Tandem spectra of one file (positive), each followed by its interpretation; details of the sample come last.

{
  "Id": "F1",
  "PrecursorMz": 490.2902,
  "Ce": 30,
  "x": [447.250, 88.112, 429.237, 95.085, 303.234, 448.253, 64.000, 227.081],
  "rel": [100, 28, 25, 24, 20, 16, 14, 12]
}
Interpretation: Composition C22H46NNaO7P+; not identified further. This scan alone may not settle the call. The spectrum may be mixed. Retention time: 225 s.

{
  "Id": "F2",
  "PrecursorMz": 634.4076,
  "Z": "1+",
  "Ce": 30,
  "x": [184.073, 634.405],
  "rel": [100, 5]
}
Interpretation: Likely the lipid PS 26:0 (C32H62NO10P, [M+H-H2O]+). Estimated probability 0.72. Retention time: 226 s.
Fragment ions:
184.073 = C5H15NO4P+
634.405 = C32H61NO9P+ precursor

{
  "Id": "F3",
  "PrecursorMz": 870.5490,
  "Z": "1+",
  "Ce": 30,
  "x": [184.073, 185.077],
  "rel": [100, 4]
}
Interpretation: Ion formula probably C46H81NO12P+. Estimated probability 0.76. Retention time: 229 s.
Possible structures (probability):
CCCCCC(O)C=CC1C(=O)CC(O)C1CCCCCCC(=O)OC(COC(=O)CCCCCCCCc1oc(CCC)c(C)c1C)COP(=O)(O)OCC[N+](C)(C)C as [M+H]+: 15%
CCCCCC(O)C=CC1C(=O)CC(O)C1CCCCCCC(=O)OCC(COP(=O)(O)OCC[N+](C)(C)C)OC(=O)CCCCCCCCc1oc(CCC)c(C)c1C as [M+H]+: 8%
CCC=CCC(C=CC1C2CC(OO2)C1CC=CCCCC(=O)OC(COC(=O)CCCCCCCC=CCCCCCCCC)COP(=O)([O-])OCC[N+](C)(C)C)OO as [M+H]+: 3%
not listed: 74%
Fragment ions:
184.073 = C5H15NO4P+

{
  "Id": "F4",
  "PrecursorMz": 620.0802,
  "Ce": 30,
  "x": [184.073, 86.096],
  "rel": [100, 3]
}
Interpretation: Formula candidates: C26H23NO15P+, score 0.14. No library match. The spectrum may be mixed. Retention time: 226 s.

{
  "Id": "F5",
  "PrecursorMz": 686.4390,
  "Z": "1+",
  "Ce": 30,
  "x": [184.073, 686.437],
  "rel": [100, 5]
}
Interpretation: Tentatively the lipid PS 30:2 (C36H66NO10P, [M+H-H2O]+). Estimated probability 0.69. Retention time: 229 s.
Fragment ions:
184.073 = C5H15NO4P+
686.437 = C36H65NO9P+ precursor

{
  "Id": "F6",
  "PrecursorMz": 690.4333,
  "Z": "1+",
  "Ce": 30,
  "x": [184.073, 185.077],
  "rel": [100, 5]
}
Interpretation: Tentatively the lipid PS 29:2 (C35H64NO10P, [M+H]+). Estimated probability 0.56. Retention time: 226 s.
Fragment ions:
184.073 = C5H15NO4P+

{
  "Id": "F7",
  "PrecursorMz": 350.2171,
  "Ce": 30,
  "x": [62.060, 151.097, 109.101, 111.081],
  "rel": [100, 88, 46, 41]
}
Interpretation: Ion formula probably C16H32NO7+. This scan alone may not settle the call. Estimated probability 0.88. The spectrum may be mixed. Retention time: 226 s.
Fragment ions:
62.060 = C2H8NO+
109.101 = C8H13+
111.081 = C7H11O+
151.097 = C6H15O4+

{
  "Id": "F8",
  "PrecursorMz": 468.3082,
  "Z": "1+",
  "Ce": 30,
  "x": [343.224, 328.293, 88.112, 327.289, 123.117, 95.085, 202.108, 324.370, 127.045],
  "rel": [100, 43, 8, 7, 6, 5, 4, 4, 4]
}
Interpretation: Ion formula probably C22H47NO7P+. Estimated probability 0.71. Retention time: 227 s.
Fragment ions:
88.112 = C5H14N+
95.085 = C7H11+
123.117 = C9H15+
202.108 = C9H16NO4+
327.289 = C20H39O3+
343.224 = C15H36O6P+

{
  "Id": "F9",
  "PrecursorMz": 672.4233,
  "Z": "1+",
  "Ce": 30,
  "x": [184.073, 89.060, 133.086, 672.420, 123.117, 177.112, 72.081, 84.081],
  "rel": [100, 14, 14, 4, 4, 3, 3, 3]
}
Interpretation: Small ions: 133.086 C6H13O3+, 89.060 C4H9O2+. Formula: undetermined. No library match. The spectrum may be mixed. Retention time: 228 s.

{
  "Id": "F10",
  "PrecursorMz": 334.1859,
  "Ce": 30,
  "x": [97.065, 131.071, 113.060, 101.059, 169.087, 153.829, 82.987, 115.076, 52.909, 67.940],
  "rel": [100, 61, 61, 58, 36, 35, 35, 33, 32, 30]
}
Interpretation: C15H28NO7+; most likely C15H24O7 as [M+NH4]+. No structure assigned. Estimated probability 0.77. Retention time: 227 s.
Fragment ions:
97.065 = C6H9O+
101.059 = C5H9O2+
113.060 = C6H9O2+
115.076 = C6H11O2+
131.071 = C6H11O3+

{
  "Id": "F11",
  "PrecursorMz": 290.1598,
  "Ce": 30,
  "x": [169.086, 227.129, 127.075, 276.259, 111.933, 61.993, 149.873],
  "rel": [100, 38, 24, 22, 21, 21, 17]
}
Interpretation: Composition C13H24NO6+; not identified further. This scan alone may not settle the call. Estimated probability 0.92. The spectrum may be mixed. Retention time: 229 s.
Possible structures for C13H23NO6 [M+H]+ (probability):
diethyl 2-[(2S)-4-methyl-1-nitropentan-2-yl]propanedioate, CCOC(=O)C(C(=O)OCC)C(CC(C)C)C[N+](=O)[O-]: 21%
not listed: 79%
Fragment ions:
127.075 = C7H11O2+
169.086 = C9H13O3+

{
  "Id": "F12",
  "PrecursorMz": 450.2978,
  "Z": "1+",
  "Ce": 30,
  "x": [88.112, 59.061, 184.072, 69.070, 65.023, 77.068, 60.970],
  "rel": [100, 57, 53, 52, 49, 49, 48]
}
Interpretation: Ion formula probably C22H45NO6P+. Estimated probability 0.58. The spectrum may be mixed. Retention time: 226 s.
Fragment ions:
65.023 = CH5O3+
69.070 = C5H9+
88.112 = C5H14N+
184.072 = C5H15NO4P+

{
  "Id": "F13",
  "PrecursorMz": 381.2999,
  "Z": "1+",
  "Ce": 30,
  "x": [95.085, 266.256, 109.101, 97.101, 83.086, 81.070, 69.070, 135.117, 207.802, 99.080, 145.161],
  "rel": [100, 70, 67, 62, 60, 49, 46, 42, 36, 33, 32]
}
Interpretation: Composition C23H41O4+; not identified further. This scan alone may not settle the call. Estimated probability 0.94. Retention time: 226 s.
Fragment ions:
69.070 = C5H9+
81.070 = C6H9+
83.086 = C6H11+
95.085 = C7H11+
97.101 = C7H13+
99.080 = C6H11O+
109.101 = C8H13+
135.117 = C10H15+

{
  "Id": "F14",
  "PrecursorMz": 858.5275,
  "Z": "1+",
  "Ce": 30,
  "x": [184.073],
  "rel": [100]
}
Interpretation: Ion formula probably C46H78NNaO10P+. This ion alone may not settle the call. Estimated probability 0.83. Retention time: 228 s.

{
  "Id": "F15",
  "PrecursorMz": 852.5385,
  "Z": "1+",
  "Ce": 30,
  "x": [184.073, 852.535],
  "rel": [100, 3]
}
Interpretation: Ion formula probably C46H79NO11P+. Likely class: Glycerophospholipids. Estimated probability 0.81. Retention time: 226 s.
Fragment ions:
184.073 = C5H15NO4P+
852.535 = C46H79NO11P+ precursor

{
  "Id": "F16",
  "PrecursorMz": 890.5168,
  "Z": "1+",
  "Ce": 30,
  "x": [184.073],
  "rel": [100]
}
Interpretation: Ion formula probably C46H78NNaO12P+. This ion alone may not settle the call. Estimated probability 0.59. Retention time: 230 s.

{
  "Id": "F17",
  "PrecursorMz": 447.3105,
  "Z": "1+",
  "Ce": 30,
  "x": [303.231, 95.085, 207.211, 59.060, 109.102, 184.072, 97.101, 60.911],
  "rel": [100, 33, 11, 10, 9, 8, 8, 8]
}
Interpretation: Ion formula probably C27H43O5+. Estimated probability 0.85. Retention time: 228 s.
Possible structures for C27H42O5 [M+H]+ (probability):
CC(C)=CCCC(C)C1CCC(C)c2c1cc(C)c(OC1OC(C)C(O)C(O)C1C)c2O: 8%
CC(C)CCCC(C)C1CCC2C(=CC(=O)OC3(C)CCC(O)CC3=O)C(=O)CCC21C: 4%
not listed: 88%
Fragment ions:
95.085 = C7H11+
97.101 = C7H13+
109.102 = C8H13+
207.211 = C15H27+
303.231 = C20H31O2+

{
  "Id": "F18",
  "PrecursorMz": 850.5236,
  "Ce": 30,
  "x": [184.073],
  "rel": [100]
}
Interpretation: Ion formula probably C46H77NO11P+. Estimated probability 0.82. Retention time: 227 s.
Fragment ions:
184.073 = C5H15NO4P+

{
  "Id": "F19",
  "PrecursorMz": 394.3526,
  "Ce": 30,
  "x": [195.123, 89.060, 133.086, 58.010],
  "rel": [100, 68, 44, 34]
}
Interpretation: Ion formula probably C21H48NO5+. Estimated probability 0.85. The spectrum may be mixed. Retention time: 226 s.
Possible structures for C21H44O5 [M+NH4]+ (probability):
2-[2-[2-(2-tridecoxyethoxy)ethoxy]ethoxy]ethanol, CCCCCCCCCCCCCOCCOCCOCCOCCO: 26%
2-[2-[2-(2-tridecan-5-yloxyethoxy)ethoxy]ethoxy]ethanol, CCCCCCCCC(CCCC)OCCOCCOCCOCCO: 4%
2-[2-[2-[2-(11-methyldodecoxy)ethoxy]ethoxy]ethoxy]ethanol, CC(C)CCCCCCCCCCOCCOCCOCCOCCO: 3%
not listed: 67%
Fragment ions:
195.123 = C8H19O5+

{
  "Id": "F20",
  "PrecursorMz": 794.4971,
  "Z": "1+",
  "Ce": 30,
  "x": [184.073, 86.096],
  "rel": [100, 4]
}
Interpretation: Likely the lipid PS 37:6 (C43H72NO10P, [M+H]+). Estimated probability 0.70. Retention time: 229 s.
Fragment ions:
86.096 = C5H12N+
184.073 = C5H15NO4P+

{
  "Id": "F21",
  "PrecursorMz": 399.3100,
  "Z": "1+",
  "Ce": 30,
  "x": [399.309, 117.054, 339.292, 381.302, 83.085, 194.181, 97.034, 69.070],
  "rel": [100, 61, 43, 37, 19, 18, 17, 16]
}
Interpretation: Ion formula probably C23H43O5+. This scan alone may not settle the call. Retention time: 226 s.

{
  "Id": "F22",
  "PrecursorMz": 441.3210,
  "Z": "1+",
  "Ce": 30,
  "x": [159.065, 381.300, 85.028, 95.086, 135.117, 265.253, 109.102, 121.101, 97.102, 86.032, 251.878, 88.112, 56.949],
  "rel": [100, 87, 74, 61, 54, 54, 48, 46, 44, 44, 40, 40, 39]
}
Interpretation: Ion formula probably C25H45O6+. Retention time: 228 s.
Fragment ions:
85.028 = C4H5O2+
95.086 = C7H11+
97.102 = C7H13+
121.101 = C9H13+
135.117 = C10H15+
159.065 = C7H11O4+
265.253 = C18H33O+
381.300 = C23H41O4+ (loss of C2H4O2)

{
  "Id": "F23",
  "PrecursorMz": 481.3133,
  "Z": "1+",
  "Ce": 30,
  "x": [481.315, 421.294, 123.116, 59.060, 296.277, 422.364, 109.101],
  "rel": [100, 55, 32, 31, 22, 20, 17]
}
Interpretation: C25H46NaO7+; most likely C25H46O7 as [M+Na]+. No structure assigned. This scan alone may not settle the call. Estimated probability 0.92. Retention time: 228 s.
Fragment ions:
109.101 = C8H13+
123.116 = C9H15+
421.294 = C25H41O5+ (loss of H5NaO2)
481.315 = C25H46NaO7+ precursor

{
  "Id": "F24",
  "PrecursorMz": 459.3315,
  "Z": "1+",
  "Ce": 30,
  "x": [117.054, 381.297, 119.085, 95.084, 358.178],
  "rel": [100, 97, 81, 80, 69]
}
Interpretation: C25H47O7+; most likely C25H46O7 as [M+H]+. No structure assigned. This scan alone may not settle the call. Estimated probability 0.93. Retention time: 228 s.
Possible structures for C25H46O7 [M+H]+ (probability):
CCCCCCCCCCCCCCCC(CC(=O)OC(CO)COC(C)=O)OC(C)=O: 8%
not listed: 92%
Fragment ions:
95.084 = C7H11+
117.054 = C5H9O3+
119.085 = C9H11+

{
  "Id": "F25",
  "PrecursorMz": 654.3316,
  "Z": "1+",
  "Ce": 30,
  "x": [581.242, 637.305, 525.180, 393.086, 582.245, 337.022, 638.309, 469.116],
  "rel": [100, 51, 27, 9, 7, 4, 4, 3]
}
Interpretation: [M+NH4]+ of C33H50O8P2; a weak lead is CC(C)(C)c1ccc(OP2(=O)OCC3(CO2)COP(=O)(Oc2ccc(C(C)(C)C)cc2C(C)(C)C)OC3)c(C(C)(C)C)c1 or something close to it. This scan alone may not settle the call. Estimated probability 0.51. Retention time: 228 s.
Possible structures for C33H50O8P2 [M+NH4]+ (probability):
CC(C)(C)c1ccc(OP2(=O)OCC3(CO2)COP(=O)(Oc2ccc(C(C)(C)C)cc2C(C)(C)C)OC3)c(C(C)(C)C)c1: 36%
CC(C)(C)c1cccc(C(C)(C)C)c1OP1(=O)OCC2(CO1)COP(=O)(Oc1c(C(C)(C)C)cccc1C(C)(C)C)OC2 (in silico): 5%
not listed: 59%
Fragment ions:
337.022 = C11H15O8P2+
393.086 = C15H23O8P2+
525.180 = C25H35O8P2+
581.242 = C29H43O8P2+ (loss of C4H11N)
637.305 = C33H51O8P2+ (loss of NH3)

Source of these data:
Organism or sample type: Caenorhabditis elegans
Acquired on: Thermo Orbitrap ID-X Tribrid
Genotype: wild type
Method: positive mode lipidomics, C18
Time: day 1 adult
Medium: NGM plates with OP50, 51 mM NaCl
Material: whole worms (day 1 adults)
Sample metadata: sample source: C.Elegans tissue
Dataset: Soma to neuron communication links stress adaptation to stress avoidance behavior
